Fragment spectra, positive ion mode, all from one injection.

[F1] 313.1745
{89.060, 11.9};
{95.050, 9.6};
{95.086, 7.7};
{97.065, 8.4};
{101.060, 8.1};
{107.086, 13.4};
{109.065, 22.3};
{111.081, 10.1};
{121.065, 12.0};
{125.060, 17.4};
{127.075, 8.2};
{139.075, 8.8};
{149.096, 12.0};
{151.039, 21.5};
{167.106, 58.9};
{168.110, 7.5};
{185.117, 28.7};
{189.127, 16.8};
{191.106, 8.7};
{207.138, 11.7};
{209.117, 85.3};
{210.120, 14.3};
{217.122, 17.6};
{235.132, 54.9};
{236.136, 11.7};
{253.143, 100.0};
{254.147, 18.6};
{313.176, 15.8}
Candidate ion formulas, none certain: C15H25N2O5+ (score 0.78, explains 92%). Top candidate: [M+H]+ of C15H24N2O5. If C15H25N2O5+: assigned ions: 253.143 C14H21O4+, 235.132 C14H19O3+, 217.122 C14H17O2+, 209.117 C12H17O3+, 207.138 C13H19O2+, 191.106 C12H15O2+, 189.127 C13H17O+, 185.117 C10H17O3+, 167.106 C10H15O2+, 151.039 C8H7O3+, 149.096 C10H13O+, 139.075 C8H11O2+, 127.075 C7H11O2+, 125.060 C7H9O2+, 121.065 C8H9O+, 111.081 C7H11O+, 109.065 C7H9O+, 107.086 C8H11+, 101.060 C5H9O2+, 97.065 C6H9O+, 95.086 C7H11+, 95.050 C6H7O+, 89.060 C4H9O2+. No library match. It comes off at 149 s.

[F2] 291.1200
{81.070, 4.8} C6H9+;
{85.065, 2.9} C5H9O+;
{93.070, 4.1} C7H9+;
{95.049, 3.8} C6H7O+;
{95.086, 5.4} C7H11+;
{99.044, 5.0} C5H7O2+;
{105.070, 2.9} C8H9+;
{107.087, 4.8};
{109.065, 5.3} C7H9O+;
{109.101, 3.3} C8H13+;
{111.081, 3.4} C7H11O+;
{119.086, 3.4} C9H11+;
{121.101, 2.9} C9H13+;
{123.080, 4.4};
{125.060, 3.0} C7H9O2+;
{125.096, 3.3};
{133.101, 2.9};
{135.080, 4.1} C9H11O+;
{145.101, 3.2} C11H13+;
{149.096, 3.3} C10H13O+;
{151.075, 2.9} C9H11O2+;
{163.112, 2.9} C11H15O+;
{198.149, 3.1};
{245.099, 2.8};
{263.106, 14.2};
{264.110, 3.1};
{275.110, 5.0};
{291.121, 100.0} precursor
Ion C14H20NaO5+, likely [M+Na]+ of C14H20O5; structure open. Another ion of the same compound would help confirm this. It comes off at 166 s.

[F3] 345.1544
{76.040, 7.1};
{79.055, 12.9} C6H7+;
{81.070, 9.5} C6H9+;
{83.050, 17.2} C5H7O+;
{95.086, 11.8} C7H11+;
{97.065, 22.7} C6H9O+;
{99.044, 8.0} C5H7O2+;
{101.060, 52.9} C5H9O2+;
{107.086, 8.9} C8H11+;
{111.044, 55.9} C6H7O2+;
{115.076, 9.3} C6H11O2+;
{123.080, 7.2};
{125.060, 22.2} C7H9O2+;
{125.096, 8.2};
{129.055, 39.2} C6H9O3+;
{137.060, 11.4} C8H9O2+;
{143.070, 100.0} C7H11O3+;
{144.073, 8.4};
{147.065, 16.8} C6H11O4+;
{161.081, 24.6} C7H13O4+;
{177.091, 12.2} C11H13O2+;
{185.081, 15.2} C9H13O4+;
{199.096, 17.2} C10H15O4+;
{217.106, 9.8};
{237.160, 19.3};
{293.174, 8.4};
{311.190, 8.5};
{345.152, 40.3} precursor
Ion formula probably C16H25O8+. It comes off at 169 s.

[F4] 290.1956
{83.086, 5.8} C6H11+;
{95.050, 2.8};
{97.065, 2.0};
{111.081, 4.3} C7H11O+;
{123.044, 34.0} C7H7O2+;
{124.048, 2.1};
{139.039, 68.8} C7H7O3+;
{140.042, 4.1};
{143.070, 4.1} C7H11O3+;
{147.044, 11.1} C9H7O2+;
{154.123, 4.0} C9H16NO+;
{161.060, 2.8};
{165.055, 12.3};
{172.133, 6.0} C9H18NO2+;
{179.070, 2.9};
{201.112, 100.0} C10H17O4+ (C4H11NO lost);
{202.115, 12.6};
{207.065, 6.4};
{218.138, 2.7};
{237.111, 2.3};
{290.196, 39.2} precursor
Ion formula probably C14H28NO5+. It comes off at 111 s.

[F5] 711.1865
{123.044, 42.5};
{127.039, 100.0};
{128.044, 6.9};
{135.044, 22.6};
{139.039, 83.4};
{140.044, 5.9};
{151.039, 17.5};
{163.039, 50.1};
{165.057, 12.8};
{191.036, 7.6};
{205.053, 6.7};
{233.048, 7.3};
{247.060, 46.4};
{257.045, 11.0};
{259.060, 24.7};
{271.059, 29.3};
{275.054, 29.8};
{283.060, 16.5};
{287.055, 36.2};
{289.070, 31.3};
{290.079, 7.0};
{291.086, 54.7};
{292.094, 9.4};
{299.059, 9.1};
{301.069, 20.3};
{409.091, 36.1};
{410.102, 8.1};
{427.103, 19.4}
By mass alone: 127.039 C6H7O3+, 123.044 C7H7O2+. Candidate ion formulas, none certain: C33H36NaO16+ (score 0.19, explains 97%). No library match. It comes off at 96 s.

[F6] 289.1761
{93.070, 3.6};
{95.086, 4.1} C7H11+;
{99.044, 3.5};
{109.101, 17.0} C8H13+;
{111.081, 3.3};
{119.086, 5.0} C9H11+;
{123.044, 3.4};
{127.075, 7.8} C7H11O2+;
{128.071, 3.4};
{136.112, 3.3};
{137.096, 13.1} C9H13O+;
{139.039, 6.1} C7H7O3+;
{154.122, 100.0} C9H16NO+;
{155.126, 11.8};
{156.101, 3.1};
{168.102, 8.3} C9H14NO2+;
{172.133, 9.8} C9H18NO2+;
{174.076, 4.8} C7H12NO4+;
{197.128, 3.8};
{209.153, 4.1};
{211.133, 4.2} C12H19O3+ (CH6N2O2 lost);
{228.159, 17.8} C12H22NO3+ (CH3NO2 lost);
{229.143, 8.0};
{237.111, 4.5};
{246.170, 37.3} C12H24NO4+ (HNCO lost);
{247.173, 6.5};
{255.122, 3.9};
{271.165, 10.0} C13H23N2O4+ (H2O lost)
Ion C13H25N2O5+, likely [M+H]+ of C13H24N2O5; structure open. It comes off at 132 s.

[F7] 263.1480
{79.055, 6.0} C6H7+;
{81.070, 6.8} C6H9+;
{83.086, 18.9} C6H11+;
{93.070, 5.5} C7H9+;
{97.101, 67.0} C7H13+;
{98.105, 5.9};
{99.044, 10.7} C5H7O2+;
{107.086, 19.8} C8H11+;
{115.075, 6.8} C6H11O2+;
{117.070, 13.7} C9H9+;
{125.096, 95.8};
{126.099, 9.6};
{135.080, 10.5} C9H11O+;
{145.065, 42.0} C10H9O+;
{153.091, 7.8} C9H13O2+;
{171.101, 21.2} C9H15O3+ (C3H8O3 lost);
{173.059, 100.0};
{189.112, 87.4} C9H17O4+ (C3H6O2 lost);
{190.062, 25.2};
{190.115, 10.8};
{203.070, 16.5};
{205.086, 80.3};
{217.086, 55.2};
{227.127, 98.9} C12H19O4+ (2 H2O lost);
{228.131, 17.2};
{235.096, 7.5};
{245.138, 66.1} C12H21O5+ (H2O lost);
{246.141, 11.9}
Composition C12H23O6+; not identified further. It comes off at 162 s.

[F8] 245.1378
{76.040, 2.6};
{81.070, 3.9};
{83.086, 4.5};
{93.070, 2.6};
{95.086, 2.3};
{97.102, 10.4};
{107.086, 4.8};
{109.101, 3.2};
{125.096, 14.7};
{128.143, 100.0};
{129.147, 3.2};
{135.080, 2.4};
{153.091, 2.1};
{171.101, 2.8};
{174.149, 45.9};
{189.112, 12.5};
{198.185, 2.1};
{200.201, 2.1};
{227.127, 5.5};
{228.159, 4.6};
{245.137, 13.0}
Composition C12H21O5+; not identified further. Another ion of the same compound would help confirm this. Some main peaks are unassigned, so the spectrum may be mixed. It comes off at 165 s.

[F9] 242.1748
{81.070, 5.9} C6H9+;
{84.045, 15.9} C4H6NO+;
{85.065, 4.2} C5H9O+;
{86.097, 20.3} C5H12N+;
{95.050, 25.9} C6H7O+;
{95.086, 5.1} C7H11+;
{97.065, 5.6} C6H9O+;
{99.044, 7.1} C5H7O2+;
{101.060, 4.6} C5H9O2+;
{102.092, 12.8} C5H12NO+;
{107.086, 7.1} C8H11+;
{109.065, 11.9} C7H9O+;
{109.101, 4.3} C8H13+;
{111.081, 6.7} C7H11O+;
{121.101, 4.4} C9H13+;
{123.080, 12.0};
{123.117, 4.4} C9H15+;
{125.096, 5.2};
{129.067, 8.8};
{132.102, 12.7} C6H14NO2+;
{149.096, 9.5} C10H13O+ (C3H11NO2 lost);
{153.091, 15.5} C9H13O2+ (C4H11NO lost);
{197.128, 23.7};
{198.115, 5.8};
{207.138, 15.5} C13H19O2+ (H2O + NH3 lost);
{224.164, 12.5} C13H22NO2+ (H2O lost);
{225.151, 5.0};
{242.175, 100.0} precursor
Ion formula probably C13H24NO3+. It comes off at 111 s.

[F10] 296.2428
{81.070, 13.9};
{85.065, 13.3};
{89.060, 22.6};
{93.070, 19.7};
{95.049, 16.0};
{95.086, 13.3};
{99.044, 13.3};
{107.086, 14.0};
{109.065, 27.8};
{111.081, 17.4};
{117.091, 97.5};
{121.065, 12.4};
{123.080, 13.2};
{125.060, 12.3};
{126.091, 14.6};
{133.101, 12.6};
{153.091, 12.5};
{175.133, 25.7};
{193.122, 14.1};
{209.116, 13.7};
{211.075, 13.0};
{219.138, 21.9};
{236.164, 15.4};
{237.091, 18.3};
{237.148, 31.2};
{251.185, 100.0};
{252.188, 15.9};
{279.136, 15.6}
Losses from the precursor: C2H7N to 251.185. By mass alone: 107.086 C8H11+, 95.086 C7H11+, 95.049 C6H7O+, 93.070 C7H9+, 89.060 C4H9O2+, 85.065 C5H9O+, 81.070 C6H9+. Formula: undetermined. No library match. It comes off at 147 s.

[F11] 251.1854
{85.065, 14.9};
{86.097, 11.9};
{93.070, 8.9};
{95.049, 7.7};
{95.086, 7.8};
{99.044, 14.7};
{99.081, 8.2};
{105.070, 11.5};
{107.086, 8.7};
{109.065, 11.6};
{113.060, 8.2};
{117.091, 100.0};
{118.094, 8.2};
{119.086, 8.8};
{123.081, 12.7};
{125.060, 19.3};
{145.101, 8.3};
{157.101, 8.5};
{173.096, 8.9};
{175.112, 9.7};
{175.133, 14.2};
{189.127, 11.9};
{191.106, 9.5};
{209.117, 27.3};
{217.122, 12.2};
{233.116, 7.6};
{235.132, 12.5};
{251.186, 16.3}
By mass alone: 117.091 C6H13O2+, 86.097 C5H12N+. Formula: undetermined. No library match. It comes off at 147 s.

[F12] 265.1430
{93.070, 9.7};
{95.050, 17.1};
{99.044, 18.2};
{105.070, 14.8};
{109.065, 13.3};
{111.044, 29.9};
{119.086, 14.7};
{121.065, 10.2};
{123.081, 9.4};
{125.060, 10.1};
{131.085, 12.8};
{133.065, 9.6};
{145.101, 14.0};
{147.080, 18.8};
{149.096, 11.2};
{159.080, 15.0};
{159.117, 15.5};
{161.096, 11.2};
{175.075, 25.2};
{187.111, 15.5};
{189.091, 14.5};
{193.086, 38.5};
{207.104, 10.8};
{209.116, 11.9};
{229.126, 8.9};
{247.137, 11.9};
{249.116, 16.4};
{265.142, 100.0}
Losses from the precursor: C6H10O4 to 119.086. Candidate ion formulas, none certain: C15H21O4+ (score 0.68, explains 87%). If C15H21O4+: peaks explained: 193.086 C11H13O3+, 189.091 C12H13O2+, 187.111 C13H15O+, 175.075 C11H11O2+, 161.096 C11H13O+, 159.117 C12H15+, 159.080 C11H11O+, 149.096 C10H13O+, 147.080 C10H11O+, 145.101 C11H13+, 133.065 C9H9O+, 131.085 C10H11+, 125.060 C7H9O2+, 121.065 C8H9O+, 119.086 C9H11+, 111.044 C6H7O2+, 109.065 C7H9O+, 105.070 C8H9+, 99.044 C5H7O2+, 95.050 C6H7O+, 93.070 C7H9+. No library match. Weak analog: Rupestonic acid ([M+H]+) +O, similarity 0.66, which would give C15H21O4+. It comes off at 125 s.

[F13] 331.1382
{83.050, 22.4} C5H7O+;
{101.060, 74.0} C5H9O2+;
{102.063, 4.6};
{111.044, 100.0} C6H7O2+;
{112.048, 7.7};
{123.080, 2.3};
{129.055, 51.5} C6H9O3+;
{130.058, 4.3};
{137.059, 2.6};
{147.065, 16.9} C6H11O4+;
{163.075, 2.6};
{185.081, 21.3} C9H13O4+;
{186.084, 2.4};
{203.091, 17.7} C9H15O5+;
{204.094, 2.3};
{331.138, 33.1} precursor
Ion formula probably C15H23O8+. It comes off at 155 s.

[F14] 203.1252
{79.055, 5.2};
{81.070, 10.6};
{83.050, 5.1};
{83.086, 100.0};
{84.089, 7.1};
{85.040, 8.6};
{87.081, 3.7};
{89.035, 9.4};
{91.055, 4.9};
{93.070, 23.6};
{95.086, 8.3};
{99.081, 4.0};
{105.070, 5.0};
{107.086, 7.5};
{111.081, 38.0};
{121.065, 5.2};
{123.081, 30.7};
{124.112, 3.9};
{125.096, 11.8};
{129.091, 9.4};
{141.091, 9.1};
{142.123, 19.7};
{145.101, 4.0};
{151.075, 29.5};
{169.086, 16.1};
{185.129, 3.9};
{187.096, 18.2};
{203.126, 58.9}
By mass alone: 129.091 C7H13O2+. Formula: undetermined. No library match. It comes off at 112 s.

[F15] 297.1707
{81.070, 6.8} C6H9+;
{93.070, 10.0} C7H9+;
{95.050, 5.2} C6H7O+;
{95.086, 19.7} C7H11+;
{99.044, 9.0} C5H7O2+;
{101.060, 5.2} C5H9O2+;
{105.070, 7.1} C8H9+;
{107.049, 100.0} C7H7O+;
{107.086, 8.0} C8H11+;
{109.065, 6.9} C7H9O+;
{111.081, 9.1} C7H11O+;
{121.101, 5.5} C9H13+;
{123.080, 5.6};
{125.060, 11.9} C7H9O2+;
{125.096, 5.8};
{133.065, 35.7} C9H9O+;
{135.080, 14.7} C9H11O+;
{139.075, 7.0} C8H11O2+;
{149.096, 5.3} C10H13O+;
{153.091, 11.3} C9H13O2+;
{159.117, 5.0} C12H15+;
{177.091, 6.4} C11H13O2+;
{187.111, 8.2} C13H15O+;
{195.101, 10.0} C11H15O3+;
{219.138, 7.2} C14H19O2+ (C2H6O3 lost);
{261.148, 9.1} C16H21O3+ (2 H2O lost);
{279.160, 7.9} C16H23O4+ (H2O lost);
{297.167, 7.9} precursor
Ion C16H25O5+, likely [M+H]+ of C16H24O5; structure open. It comes off at 169 s.

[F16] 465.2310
{99.044, 0.5} C5H7O2+;
{177.070, 1.4} C14H9+;
{181.049, 0.6} C9H9O4+;
{419.224, 1.6} C18H36NaO9+ (CH2O2 lost);
{447.212, 0.7};
{449.124, 0.7};
{449.220, 0.5};
{465.230, 100.0} precursor
Ion C19H38NaO11+, likely [M+Na]+ of C19H38O11; structure open. Another ion of the same compound would help confirm this. It comes off at 147 s.

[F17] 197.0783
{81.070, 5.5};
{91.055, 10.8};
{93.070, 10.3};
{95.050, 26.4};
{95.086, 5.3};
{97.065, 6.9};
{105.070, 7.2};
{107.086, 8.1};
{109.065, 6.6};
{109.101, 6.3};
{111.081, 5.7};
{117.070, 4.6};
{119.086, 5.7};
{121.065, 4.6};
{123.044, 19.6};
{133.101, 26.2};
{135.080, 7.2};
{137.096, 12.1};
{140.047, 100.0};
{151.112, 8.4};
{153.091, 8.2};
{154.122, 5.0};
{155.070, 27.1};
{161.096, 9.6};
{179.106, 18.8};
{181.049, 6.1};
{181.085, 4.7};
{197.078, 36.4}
Composition C8H14NaO4+; not identified further. Another ion of the same compound would help confirm this. It comes off at 141 s.

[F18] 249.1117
{83.086, 47.1} C6H11+;
{84.089, 3.7};
{93.070, 3.3} C7H9+;
{95.086, 3.9} C7H11+;
{111.081, 29.4} C7H11O+;
{129.070, 6.6} C10H9+;
{129.091, 6.8} C7H13O2+;
{131.085, 11.0} C10H11+;
{139.075, 5.5} C8H11O2+;
{157.066, 5.1} C11H9O+ (C3H8O3 lost);
{157.086, 18.2} C8H13O3+ (C6H4O lost);
{159.080, 22.2} C11H11O+ (C3H6O3 lost);
{161.096, 7.3} C11H13O+ (C3H4O3 lost);
{171.080, 5.1} C12H11O+ (C2H6O3 lost);
{175.096, 48.2};
{176.100, 5.1};
{187.075, 17.7} C12H11O2+ (C2H6O2 lost);
{188.079, 3.2};
{189.091, 10.3} C12H13O2+ (C2H4O2 lost);
{204.078, 10.3} C12H12O3+•;
{213.112, 47.5};
{214.115, 7.7};
{216.078, 3.4};
{221.117, 3.7} C13H17O3+ (CO lost);
{231.101, 7.3};
{231.122, 26.3};
{232.126, 4.0};
{249.112, 100.0} precursor
Composition C14H17O4+; not identified further. It comes off at 137 s.

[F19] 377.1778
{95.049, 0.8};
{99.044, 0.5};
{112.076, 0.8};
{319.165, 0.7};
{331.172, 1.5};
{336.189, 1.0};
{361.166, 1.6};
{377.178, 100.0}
Composition C15H30NaO9+; not identified further. Another ion of the same compound would help confirm this. It comes off at 132 s.

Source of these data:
Source given for the study: environmental samples
Mass spectrometer: Q Exactive
Sample: setting: roommates apartment; material: surface swab; extract: 50% ethanol swab
Dataset: MS Human Habitat Group 4
